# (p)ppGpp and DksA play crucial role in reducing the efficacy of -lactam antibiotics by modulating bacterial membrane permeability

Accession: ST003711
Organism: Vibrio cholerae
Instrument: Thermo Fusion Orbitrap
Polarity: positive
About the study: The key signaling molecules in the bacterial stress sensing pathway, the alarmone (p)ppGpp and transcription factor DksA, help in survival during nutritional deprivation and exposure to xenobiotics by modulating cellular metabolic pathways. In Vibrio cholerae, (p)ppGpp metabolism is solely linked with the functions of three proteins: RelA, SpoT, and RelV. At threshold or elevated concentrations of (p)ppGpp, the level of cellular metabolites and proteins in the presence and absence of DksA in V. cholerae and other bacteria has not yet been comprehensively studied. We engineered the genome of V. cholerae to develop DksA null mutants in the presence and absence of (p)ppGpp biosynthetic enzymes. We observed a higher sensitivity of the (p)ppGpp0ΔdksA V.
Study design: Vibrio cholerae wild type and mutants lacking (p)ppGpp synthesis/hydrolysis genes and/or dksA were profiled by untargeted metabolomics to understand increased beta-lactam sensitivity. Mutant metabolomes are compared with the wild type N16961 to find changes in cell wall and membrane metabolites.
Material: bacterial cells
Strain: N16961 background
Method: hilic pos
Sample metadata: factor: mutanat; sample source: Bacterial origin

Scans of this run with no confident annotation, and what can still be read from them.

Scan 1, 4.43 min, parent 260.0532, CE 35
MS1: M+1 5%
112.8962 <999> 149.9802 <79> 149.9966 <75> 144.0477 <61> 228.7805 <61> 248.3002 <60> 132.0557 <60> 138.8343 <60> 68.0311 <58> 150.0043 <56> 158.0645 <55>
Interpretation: Best ion formula, uncertain: C8H15KNO6+. Another ion of the same compound would help confirm this. Much of the strong signal is not assigned to this ion.

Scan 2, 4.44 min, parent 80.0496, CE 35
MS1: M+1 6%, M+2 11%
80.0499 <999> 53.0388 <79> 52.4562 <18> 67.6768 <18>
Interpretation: Composition C5H6N+; not identified further. This scan alone may not settle the call.
Assigned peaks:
80.0499 = C5H6N+ precursor
53.0388 = C4H5+ (HCN lost)

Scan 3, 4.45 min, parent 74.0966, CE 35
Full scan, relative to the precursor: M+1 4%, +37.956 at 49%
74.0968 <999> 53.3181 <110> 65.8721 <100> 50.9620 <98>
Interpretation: Best ion formula, uncertain: C4H12N+. This scan alone may not settle the call.

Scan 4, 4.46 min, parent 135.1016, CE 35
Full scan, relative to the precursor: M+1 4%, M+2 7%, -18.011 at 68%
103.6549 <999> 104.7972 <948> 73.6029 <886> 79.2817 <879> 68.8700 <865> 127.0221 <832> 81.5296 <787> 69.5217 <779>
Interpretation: Composition C6H15O3+; not identified further. This scan alone may not settle the call. Much of the strong signal is not assigned to this ion.

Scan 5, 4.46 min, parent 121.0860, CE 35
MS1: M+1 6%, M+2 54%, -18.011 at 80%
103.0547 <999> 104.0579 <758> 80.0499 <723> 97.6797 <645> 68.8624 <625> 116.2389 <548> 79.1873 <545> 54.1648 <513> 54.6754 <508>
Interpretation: Best ion formula, uncertain: C5H13O3+. This scan alone may not settle the call. Much of the strong signal is not assigned to this ion.

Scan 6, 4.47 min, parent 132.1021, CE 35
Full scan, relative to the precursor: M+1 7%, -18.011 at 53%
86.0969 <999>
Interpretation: Ion C6H14NO2+, likely [M+H]+ of C6H13NO2; structure open. Class: Carboxylic acids and derivatives. This scan alone may not settle the call.
Assigned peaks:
86.0969 = C5H12N+ (CH2O2 lost)
Possible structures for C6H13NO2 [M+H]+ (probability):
Leucine, CC(C)CC(N)C(=O)O 0.28
Isoleucine, CCC(C)C(N)C(=O)O 0.07
Norleucine, CCCCC(N)C(=O)O 0.04
other 0.61

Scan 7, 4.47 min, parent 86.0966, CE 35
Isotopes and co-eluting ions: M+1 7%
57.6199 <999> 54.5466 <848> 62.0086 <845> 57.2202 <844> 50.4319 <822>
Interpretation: Best ion formula, uncertain: C5H12N+. This scan alone may not settle the call. Much of the strong signal is not assigned to this ion.

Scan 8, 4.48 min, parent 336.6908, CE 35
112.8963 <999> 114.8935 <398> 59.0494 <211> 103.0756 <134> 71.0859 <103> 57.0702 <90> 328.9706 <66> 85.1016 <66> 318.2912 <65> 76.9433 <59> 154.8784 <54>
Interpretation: Reads as inorganic or metal-containing ion.

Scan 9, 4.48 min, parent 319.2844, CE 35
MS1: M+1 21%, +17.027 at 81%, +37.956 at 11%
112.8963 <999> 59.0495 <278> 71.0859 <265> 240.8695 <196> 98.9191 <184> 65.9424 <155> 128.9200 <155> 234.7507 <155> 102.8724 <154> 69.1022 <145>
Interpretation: No annotation.

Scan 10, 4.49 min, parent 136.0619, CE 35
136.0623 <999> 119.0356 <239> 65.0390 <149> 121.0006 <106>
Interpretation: Composition C5H6N5+; not identified further. The spectrum may be mixed.

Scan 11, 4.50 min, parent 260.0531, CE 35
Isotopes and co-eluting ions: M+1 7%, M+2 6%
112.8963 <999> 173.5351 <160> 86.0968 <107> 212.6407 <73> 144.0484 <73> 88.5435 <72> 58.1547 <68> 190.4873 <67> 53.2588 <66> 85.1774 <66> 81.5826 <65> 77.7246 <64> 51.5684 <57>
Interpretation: Best ion formula, uncertain: C8H15KNO6+. Another ion of the same compound would help confirm this. Much of the strong signal is not assigned to this ion.

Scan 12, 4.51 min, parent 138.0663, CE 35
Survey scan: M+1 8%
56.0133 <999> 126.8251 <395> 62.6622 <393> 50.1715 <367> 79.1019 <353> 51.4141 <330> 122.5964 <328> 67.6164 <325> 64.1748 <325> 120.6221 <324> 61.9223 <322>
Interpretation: Composition C6H8N3O+; not identified further. Much of the strong signal is not assigned to this ion.

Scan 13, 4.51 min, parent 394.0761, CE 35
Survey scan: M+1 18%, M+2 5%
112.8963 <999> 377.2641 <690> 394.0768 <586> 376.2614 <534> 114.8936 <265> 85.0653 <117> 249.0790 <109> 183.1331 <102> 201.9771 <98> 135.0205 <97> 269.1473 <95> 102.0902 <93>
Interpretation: Composition C13H17KN5O7+; not identified further. Another ion of the same compound would help confirm this. Much of the strong signal is not assigned to this ion.

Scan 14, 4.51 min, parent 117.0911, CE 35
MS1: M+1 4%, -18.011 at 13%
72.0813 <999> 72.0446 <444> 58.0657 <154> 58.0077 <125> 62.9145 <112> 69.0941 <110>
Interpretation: Ion C6H13O2+, likely [M+H]+ of C6H12O2; structure open. Much of the strong signal is not assigned to this ion.

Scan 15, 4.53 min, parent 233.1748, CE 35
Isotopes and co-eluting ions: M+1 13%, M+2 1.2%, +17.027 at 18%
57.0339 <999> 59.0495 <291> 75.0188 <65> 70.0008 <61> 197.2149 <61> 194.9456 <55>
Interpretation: Best ion formula, uncertain: C12H25O4+.
Assigned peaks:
59.0495 = C3H7O+
57.0339 = C3H5O+
Possible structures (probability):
CC=COC(C)COCC(C)OCC(C)O as [M+H]+ (in silico) 0.05
Tetrapropylene glycol, CC(O)COC(C)COC(C)COC(C)CO as [M+H-H2O]+ 0.05
3-[3-(3-prop-2-enoxypropoxy)propoxy]propan-1-ol, C=CCOCCCOCCCOCCCO as [M+H]+ 0.03
other 0.87

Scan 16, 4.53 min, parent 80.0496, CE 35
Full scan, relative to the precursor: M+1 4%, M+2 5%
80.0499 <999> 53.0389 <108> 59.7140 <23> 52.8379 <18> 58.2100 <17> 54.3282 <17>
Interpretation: Composition C5H6N+; not identified further. This scan alone may not settle the call.
Assigned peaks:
80.0499 = C5H6N+ precursor
53.0389 = C4H5+ (HCN lost)

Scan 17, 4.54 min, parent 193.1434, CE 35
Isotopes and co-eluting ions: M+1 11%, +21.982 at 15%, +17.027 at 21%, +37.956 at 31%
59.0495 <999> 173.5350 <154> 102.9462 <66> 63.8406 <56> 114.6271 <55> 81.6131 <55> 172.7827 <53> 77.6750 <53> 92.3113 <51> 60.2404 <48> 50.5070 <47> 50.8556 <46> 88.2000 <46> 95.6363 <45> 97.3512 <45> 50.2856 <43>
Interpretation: Composition C9H21O4+; not identified further. This scan alone may not settle the call.
Assigned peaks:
59.0495 = C3H7O+
Possible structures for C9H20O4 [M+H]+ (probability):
2-[2-(2-hydroxypropoxy)propoxy]propan-1-ol, CC(O)COC(C)COC(C)CO 0.30
CC(CO)OCCCOCCCO (in silico) 0.03
other 0.67

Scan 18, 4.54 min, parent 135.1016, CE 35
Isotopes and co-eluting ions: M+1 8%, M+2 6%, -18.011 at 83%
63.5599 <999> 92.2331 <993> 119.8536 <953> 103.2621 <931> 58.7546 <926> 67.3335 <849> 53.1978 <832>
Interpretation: Best ion formula, uncertain: C6H15O3+. This scan alone may not settle the call. Much of the strong signal is not assigned to this ion.

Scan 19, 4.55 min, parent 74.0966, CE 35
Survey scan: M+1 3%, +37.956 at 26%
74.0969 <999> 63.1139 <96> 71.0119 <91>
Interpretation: Best ion formula, uncertain: C4H12N+. This scan alone may not settle the call.

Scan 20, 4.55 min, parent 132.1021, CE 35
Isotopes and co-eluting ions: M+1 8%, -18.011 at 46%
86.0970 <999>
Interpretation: Ion C6H14NO2+, likely [M+H]+ of C6H13NO2; structure open.
Assigned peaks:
86.0970 = C5H12N+ (CH2O2 lost)
Possible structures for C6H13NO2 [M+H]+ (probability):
Leucine, CC(C)CC(N)C(=O)O 0.31
Isoleucine, CCC(C)C(N)C(=O)O 0.08
Norleucine, CCCCC(N)C(=O)O 0.05
other 0.56

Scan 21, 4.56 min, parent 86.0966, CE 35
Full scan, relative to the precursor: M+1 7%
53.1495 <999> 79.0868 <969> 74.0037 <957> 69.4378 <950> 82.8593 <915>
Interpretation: Composition C5H12N+; not identified further. May be an in-source fragment. Much of the strong signal is not assigned to this ion.

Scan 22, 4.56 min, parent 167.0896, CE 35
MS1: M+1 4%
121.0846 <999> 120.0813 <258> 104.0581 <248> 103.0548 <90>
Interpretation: Composition C9H12NO2+; not identified further. What was isolated is the M+1 isotope of that ion.
